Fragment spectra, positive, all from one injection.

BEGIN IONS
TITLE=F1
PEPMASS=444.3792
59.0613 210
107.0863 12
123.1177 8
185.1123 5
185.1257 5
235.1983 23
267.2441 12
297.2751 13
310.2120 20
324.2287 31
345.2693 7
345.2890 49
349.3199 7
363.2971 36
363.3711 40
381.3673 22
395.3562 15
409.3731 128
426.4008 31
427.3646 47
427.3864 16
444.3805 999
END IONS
By mass alone: 107.0863 C8H11+, 59.0613 C2H7N2+. No formula scored well. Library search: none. Retention time: 185 s.

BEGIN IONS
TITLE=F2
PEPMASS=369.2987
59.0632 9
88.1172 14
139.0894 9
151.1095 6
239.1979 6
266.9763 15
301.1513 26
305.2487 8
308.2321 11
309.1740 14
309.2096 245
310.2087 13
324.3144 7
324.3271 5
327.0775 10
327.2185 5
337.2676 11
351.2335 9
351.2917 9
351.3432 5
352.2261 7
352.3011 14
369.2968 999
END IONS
Ion formula C20H42NaO4+; adduct and structure open. Another ion of the same compound would help confirm this. Retention time: 167 s.

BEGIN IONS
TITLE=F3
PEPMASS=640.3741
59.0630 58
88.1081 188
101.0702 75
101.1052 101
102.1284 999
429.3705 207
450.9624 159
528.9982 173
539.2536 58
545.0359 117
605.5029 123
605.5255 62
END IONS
By mass alone: 102.1284 C6H16N+, 101.0702 C4H9N2O+. No formula scored well. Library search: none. Retention time: 178 s.

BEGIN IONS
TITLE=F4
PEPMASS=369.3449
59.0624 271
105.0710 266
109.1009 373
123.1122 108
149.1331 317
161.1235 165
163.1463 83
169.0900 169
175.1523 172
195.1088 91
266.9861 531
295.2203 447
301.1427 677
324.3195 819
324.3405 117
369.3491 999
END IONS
By mass alone: 149.1331 C11H17+, 109.1009 C8H13+. No formula scored well. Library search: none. Retention time: 187 s.

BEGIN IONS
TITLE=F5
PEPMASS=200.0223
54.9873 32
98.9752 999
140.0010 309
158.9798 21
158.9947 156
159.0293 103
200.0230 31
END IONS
Reads as calcium adduct ion (CaC6H10NO4+). Retention time: 179 s.

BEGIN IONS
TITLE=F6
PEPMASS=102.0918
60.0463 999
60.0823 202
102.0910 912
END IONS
Ion formula probably C5H12NO+. Retention time: 171 s.

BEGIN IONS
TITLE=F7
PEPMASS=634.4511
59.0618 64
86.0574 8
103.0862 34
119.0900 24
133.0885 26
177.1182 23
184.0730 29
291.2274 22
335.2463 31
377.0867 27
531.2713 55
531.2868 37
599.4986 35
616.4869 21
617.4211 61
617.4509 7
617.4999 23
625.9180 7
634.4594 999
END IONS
Neutral losses: NH3 to 617.4211. By mass alone: 103.0862 C4H11N2O+. No formula scored well. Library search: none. Retention time: 171 s.

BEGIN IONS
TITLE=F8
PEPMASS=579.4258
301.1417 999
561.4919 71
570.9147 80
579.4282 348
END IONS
Formula candidates: C34H59O7+ (score 0.29, explains 53%). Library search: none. Retention time: 167 s.

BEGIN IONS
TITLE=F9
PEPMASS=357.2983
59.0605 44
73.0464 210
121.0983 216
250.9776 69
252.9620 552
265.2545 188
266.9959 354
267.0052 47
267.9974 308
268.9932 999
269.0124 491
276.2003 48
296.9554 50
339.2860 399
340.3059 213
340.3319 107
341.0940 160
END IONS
Ion formula probably C21H41O4+. A better scan would help confirm this. Retention time: 179 s.

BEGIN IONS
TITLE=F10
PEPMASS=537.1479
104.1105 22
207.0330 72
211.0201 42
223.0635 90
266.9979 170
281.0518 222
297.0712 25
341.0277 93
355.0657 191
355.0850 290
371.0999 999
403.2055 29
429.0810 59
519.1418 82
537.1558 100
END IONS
Reads as siloxane background ion. Retention time: 177 s.

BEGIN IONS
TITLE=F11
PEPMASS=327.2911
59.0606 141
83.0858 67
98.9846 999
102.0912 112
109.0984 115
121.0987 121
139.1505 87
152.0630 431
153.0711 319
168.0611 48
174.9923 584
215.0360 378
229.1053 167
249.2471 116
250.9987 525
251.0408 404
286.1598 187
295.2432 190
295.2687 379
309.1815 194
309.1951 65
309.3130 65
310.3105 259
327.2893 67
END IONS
By mass alone: 83.0858 C6H11+, 59.0606 C2H7N2+. No formula scored well. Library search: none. Retention time: 168 s.

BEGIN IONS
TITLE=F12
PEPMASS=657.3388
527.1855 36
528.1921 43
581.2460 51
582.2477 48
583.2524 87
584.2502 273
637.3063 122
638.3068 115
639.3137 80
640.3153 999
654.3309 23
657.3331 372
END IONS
Formula candidates: C32H53N2O10S+ (score 0.12, explains 48%). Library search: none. Retention time: 154 s.

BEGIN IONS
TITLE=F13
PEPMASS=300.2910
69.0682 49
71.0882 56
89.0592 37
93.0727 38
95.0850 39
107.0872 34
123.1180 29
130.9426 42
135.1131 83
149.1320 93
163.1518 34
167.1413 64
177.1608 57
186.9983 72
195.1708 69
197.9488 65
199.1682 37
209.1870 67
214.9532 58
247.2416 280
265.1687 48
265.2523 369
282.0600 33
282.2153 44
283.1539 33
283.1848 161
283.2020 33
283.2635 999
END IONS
Neutral losses: NH3 to 283.2635, H2O + NH3 to 265.2523. Formula candidates: C18H38NO2+ (score 0.76, explains 41%). If right, neutral C18H37NO2, [M+H]+. Under C18H38NO2+: peaks explained: 283.2635 C18H35O2+, 265.2523 C18H33O+, 247.2416 C18H31+, 149.1320 C11H17+. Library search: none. Retention time: 179 s.

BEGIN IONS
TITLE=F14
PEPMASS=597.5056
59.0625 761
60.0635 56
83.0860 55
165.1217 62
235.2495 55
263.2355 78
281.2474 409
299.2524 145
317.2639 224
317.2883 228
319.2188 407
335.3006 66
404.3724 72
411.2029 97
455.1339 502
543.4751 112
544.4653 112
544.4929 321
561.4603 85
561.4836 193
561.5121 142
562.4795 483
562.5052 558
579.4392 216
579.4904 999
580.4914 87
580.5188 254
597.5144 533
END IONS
Neutral losses: 2 H2O to 561.4836. By mass alone: 83.0860 C6H11+. No formula scored well. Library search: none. Retention time: 180 s.

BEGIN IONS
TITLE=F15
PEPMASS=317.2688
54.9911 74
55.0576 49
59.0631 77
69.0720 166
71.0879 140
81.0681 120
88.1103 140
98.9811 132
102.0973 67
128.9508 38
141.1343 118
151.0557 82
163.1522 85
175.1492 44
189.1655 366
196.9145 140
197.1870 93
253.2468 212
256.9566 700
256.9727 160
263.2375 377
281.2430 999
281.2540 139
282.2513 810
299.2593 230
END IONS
Likely formula C18H36O4 ([M+H]+, ion C18H37O4+). Retention time: 185 s.

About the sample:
Method: positive mode QTOF
Run type: pooled QC
Title: Metabolomics Workbench ST000680 - GNPS - Functional genomics study on Non Alcoholic fatty liver disease (NAFLD) - part III
